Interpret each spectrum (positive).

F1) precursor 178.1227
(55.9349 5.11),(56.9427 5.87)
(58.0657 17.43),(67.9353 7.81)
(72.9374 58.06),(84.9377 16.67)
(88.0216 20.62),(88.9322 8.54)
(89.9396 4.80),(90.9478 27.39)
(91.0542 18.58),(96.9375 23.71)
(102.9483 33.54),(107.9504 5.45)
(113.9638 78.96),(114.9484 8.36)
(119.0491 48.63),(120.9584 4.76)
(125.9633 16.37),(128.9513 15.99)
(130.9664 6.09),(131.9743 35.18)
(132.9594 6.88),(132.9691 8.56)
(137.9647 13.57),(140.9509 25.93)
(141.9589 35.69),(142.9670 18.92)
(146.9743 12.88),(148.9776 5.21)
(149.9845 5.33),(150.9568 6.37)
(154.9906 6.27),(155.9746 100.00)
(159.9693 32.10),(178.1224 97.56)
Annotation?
Composition C11H16NO+; not identified further. Much of the strong signal is not assigned to this ion. RT 0.1 min.

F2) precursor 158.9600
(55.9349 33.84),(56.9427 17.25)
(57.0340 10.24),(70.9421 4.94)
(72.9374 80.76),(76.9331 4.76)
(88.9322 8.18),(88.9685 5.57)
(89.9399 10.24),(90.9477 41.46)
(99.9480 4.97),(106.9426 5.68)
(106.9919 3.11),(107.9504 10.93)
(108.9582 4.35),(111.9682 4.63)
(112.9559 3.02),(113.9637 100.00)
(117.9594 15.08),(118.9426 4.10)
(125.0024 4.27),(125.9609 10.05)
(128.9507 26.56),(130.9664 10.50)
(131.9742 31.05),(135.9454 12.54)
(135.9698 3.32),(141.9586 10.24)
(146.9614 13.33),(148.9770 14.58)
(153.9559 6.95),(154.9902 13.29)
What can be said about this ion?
Likely inorganic or metal-containing ion. RT 0.2 min.

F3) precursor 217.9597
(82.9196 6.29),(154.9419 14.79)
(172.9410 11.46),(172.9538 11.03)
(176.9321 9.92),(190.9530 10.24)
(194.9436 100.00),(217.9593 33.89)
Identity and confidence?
Likely inorganic or metal-containing ion. RT 0.2 min.

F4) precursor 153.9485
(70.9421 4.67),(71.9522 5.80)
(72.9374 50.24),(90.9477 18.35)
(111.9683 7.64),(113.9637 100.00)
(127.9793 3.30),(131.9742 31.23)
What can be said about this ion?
Likely inorganic or metal-containing ion. RT 0.2 min.

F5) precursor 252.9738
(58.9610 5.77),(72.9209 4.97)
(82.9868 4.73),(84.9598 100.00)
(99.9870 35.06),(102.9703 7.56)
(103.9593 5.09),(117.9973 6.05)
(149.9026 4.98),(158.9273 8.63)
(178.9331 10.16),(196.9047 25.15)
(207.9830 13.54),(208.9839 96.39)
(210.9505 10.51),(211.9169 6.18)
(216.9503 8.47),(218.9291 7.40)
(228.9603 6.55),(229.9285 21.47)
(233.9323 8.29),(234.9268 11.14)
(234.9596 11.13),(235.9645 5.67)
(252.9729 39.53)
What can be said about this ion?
Likely inorganic or metal-containing ion. RT 0.2 min.

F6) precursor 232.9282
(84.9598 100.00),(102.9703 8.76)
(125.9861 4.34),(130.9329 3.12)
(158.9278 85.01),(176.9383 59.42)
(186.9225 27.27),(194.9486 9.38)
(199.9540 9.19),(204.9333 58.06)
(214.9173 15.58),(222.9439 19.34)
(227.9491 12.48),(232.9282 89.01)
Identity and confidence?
Likely inorganic or metal-containing ion. RT 0.2 min.

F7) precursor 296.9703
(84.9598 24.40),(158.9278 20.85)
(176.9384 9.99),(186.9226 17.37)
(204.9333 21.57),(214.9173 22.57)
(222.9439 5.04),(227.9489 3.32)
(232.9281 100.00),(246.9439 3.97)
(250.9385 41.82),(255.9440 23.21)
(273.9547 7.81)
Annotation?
Likely inorganic or metal-containing ion. RT 0.2 min.

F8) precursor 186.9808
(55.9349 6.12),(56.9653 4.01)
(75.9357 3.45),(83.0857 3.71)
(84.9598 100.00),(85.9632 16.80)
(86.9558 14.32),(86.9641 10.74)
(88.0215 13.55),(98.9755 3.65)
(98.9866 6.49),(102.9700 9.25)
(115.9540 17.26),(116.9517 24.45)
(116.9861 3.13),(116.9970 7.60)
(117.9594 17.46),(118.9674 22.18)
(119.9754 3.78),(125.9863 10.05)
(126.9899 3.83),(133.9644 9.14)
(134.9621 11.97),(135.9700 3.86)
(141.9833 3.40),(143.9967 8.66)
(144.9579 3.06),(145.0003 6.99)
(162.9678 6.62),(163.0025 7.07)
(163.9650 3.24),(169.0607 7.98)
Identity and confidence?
Likely inorganic or metal-containing ion. RT 0.2 min.

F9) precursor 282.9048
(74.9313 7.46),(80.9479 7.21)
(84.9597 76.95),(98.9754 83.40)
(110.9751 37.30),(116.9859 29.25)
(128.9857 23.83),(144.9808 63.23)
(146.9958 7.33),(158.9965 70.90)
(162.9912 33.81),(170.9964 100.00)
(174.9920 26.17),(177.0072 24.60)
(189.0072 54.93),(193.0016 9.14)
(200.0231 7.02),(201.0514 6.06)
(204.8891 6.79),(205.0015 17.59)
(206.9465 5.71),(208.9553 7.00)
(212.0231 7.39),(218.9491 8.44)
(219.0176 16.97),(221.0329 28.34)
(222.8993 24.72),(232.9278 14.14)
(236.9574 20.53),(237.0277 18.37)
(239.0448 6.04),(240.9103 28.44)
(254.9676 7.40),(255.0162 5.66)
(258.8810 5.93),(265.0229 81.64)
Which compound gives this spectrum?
Likely inorganic or metal-containing ion. This scan alone may not settle the call. RT 0.2 min.

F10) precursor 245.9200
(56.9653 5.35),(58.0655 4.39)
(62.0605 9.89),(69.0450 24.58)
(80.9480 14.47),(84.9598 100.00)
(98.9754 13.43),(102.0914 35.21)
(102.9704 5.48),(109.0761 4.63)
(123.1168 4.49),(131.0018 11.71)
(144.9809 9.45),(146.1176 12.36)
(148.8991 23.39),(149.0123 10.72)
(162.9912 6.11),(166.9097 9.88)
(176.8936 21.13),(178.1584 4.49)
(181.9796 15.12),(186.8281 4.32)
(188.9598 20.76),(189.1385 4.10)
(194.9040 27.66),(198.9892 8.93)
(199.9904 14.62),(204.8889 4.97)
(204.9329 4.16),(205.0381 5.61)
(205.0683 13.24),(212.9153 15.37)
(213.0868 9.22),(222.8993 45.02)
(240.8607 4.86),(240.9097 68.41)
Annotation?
Formula: undetermined. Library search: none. RT 0.2 min.

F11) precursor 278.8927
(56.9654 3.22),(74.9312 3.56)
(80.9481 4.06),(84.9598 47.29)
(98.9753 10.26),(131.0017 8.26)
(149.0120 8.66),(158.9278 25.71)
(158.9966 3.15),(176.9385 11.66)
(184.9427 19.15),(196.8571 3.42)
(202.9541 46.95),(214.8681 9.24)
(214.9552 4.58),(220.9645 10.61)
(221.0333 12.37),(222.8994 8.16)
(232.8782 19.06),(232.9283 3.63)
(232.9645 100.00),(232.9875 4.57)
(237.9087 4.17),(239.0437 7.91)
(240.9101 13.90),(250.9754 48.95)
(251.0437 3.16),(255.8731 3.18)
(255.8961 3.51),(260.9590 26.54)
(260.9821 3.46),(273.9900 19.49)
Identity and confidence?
Likely inorganic or metal-containing ion. RT 0.3 min.

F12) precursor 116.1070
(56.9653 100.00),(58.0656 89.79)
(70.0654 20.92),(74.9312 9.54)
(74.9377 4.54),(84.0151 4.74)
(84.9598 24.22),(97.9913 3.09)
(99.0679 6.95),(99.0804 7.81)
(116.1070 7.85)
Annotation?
Composition C6H14NO+; not identified further. RT 0.3 min.

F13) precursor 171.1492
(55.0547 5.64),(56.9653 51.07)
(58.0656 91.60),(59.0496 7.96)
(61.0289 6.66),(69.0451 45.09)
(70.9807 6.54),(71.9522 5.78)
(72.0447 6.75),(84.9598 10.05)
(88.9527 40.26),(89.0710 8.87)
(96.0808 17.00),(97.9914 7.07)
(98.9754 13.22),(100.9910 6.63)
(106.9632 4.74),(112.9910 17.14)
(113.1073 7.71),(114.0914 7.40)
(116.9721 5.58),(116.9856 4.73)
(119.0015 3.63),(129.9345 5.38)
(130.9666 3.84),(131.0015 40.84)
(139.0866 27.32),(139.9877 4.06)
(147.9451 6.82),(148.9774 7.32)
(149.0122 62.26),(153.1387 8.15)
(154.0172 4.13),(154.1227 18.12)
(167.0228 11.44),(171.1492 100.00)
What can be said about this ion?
Composition C9H19N2O+; not identified further. This scan alone may not settle the call. RT 0.3 min.

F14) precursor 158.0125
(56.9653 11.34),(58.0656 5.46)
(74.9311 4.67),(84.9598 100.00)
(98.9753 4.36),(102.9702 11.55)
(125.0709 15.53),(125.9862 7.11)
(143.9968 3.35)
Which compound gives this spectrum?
Reads as calcium adduct ion (CaC4H8NO3+). RT 0.3 min.

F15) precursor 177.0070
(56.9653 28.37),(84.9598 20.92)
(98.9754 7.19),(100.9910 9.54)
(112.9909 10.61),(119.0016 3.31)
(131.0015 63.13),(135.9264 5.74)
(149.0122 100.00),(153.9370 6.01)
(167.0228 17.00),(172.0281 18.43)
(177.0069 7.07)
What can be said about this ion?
Reads as calcium adduct ion (CaC4H9O5+). RT 0.3 min.

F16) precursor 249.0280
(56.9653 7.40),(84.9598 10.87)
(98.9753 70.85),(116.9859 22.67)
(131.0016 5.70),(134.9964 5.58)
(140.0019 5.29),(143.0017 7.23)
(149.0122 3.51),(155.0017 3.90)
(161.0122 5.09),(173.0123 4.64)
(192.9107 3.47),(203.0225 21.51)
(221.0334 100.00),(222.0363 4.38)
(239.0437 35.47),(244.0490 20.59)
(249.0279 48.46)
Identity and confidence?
Reads as calcium adduct ion (CaC7H13O7+). RT 0.3 min.

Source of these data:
Instrument: Q Exactive
Run type: blank
Method: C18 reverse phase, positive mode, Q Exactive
Data set: ONR Primary - plasma
Keywords: sleep, GNPS, plasma, metabolomics
